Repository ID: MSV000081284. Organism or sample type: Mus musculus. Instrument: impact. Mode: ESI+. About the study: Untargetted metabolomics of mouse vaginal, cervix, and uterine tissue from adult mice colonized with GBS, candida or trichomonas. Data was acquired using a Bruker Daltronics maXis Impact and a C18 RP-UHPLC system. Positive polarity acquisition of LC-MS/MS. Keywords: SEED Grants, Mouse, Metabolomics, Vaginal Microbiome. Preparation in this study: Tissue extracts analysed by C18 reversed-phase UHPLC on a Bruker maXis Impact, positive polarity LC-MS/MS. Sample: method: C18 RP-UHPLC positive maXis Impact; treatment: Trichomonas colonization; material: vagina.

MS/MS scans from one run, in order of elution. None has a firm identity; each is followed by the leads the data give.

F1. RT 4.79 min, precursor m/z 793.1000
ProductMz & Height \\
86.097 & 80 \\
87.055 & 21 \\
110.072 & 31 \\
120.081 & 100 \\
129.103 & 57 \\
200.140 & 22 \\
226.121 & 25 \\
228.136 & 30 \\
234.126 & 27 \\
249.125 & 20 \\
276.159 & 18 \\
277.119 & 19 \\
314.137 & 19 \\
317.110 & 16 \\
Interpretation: By mass alone: 120.081 C8H10N+, 87.055 C3H7N2O+, 86.097 C5H12N+. Often a marker: 120.081 (phenylalanine immonium), 86.097 (leucine or isoleucine immonium); isomers are possible. Formula: undetermined. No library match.

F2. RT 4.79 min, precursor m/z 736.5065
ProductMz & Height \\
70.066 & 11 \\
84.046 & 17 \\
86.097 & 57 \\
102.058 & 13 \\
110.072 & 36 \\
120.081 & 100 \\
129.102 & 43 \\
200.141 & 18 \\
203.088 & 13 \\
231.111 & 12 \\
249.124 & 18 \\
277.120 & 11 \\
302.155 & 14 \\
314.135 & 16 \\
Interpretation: By mass alone: 120.081 C8H10N+, 86.097 C5H12N+, 84.046 C4H6NO+, 70.066 C4H8N+. Often a marker: 120.081 (phenylalanine immonium), 86.097 (leucine or isoleucine immonium), 84.046 (glutamate or glutamine fragment); isomers are possible. Formula: undetermined. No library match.

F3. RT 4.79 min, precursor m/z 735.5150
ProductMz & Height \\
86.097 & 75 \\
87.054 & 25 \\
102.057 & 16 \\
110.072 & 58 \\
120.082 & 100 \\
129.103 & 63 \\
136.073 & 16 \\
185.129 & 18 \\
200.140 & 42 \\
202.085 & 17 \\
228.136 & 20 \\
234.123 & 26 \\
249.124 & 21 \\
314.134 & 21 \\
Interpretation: By mass alone: 120.082 C8H10N+, 86.097 C5H12N+. Often a marker: 120.082 (phenylalanine immonium), 86.097 (leucine or isoleucine immonium); isomers are possible. Formula: undetermined. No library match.

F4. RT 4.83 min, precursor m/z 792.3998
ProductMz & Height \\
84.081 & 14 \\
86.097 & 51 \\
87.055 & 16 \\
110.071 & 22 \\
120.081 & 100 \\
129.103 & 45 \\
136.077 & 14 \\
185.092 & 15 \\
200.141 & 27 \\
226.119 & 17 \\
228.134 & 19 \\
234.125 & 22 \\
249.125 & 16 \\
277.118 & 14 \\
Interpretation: By mass alone: 136.077 C8H10NO+, 129.103 C6H13N2O+, 120.081 C8H10N+, 87.055 C3H7N2O+, 86.097 C5H12N+, 84.081 C5H10N+. Often a marker: 120.081 (phenylalanine immonium), 86.097 (leucine or isoleucine immonium); isomers are possible. Formula: undetermined. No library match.

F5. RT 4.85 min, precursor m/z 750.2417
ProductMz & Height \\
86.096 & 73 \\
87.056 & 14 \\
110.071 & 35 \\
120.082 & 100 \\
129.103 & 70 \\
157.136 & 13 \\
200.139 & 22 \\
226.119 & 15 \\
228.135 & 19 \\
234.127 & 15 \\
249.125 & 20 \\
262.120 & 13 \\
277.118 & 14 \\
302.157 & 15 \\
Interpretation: By mass alone: 120.082 C8H10N+, 110.071 C5H8N3+, 87.056 C3H7N2O+, 86.096 C5H12N+. Often a marker: 120.082 (phenylalanine immonium), 110.071 (histidine immonium), 86.096 (leucine or isoleucine immonium); isomers are possible. Formula: undetermined. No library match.

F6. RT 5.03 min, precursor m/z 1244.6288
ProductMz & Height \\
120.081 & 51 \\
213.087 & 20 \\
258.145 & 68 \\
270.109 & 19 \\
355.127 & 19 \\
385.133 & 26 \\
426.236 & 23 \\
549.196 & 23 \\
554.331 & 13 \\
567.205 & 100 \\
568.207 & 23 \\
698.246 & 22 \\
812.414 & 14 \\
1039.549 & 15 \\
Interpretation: By mass alone: 120.081 C8H10N+. Often a marker: 120.081 (phenylalanine immonium); isomers are possible. Formula: undetermined. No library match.
